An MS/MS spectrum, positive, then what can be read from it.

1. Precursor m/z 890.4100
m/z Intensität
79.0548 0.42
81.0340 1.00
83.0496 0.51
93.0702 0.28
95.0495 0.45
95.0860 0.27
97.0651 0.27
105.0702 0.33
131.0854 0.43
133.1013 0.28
Low-mass fragments fit 131.0854 C10H11+, 105.0702 C8H9+, 79.0548 C6H7+. Eluted at 223 s.

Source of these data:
Organism: Homo sapiens
Instrument: Q Exactive
Method: Q Exactive
Material: feces
Study: AMG SeedGrant
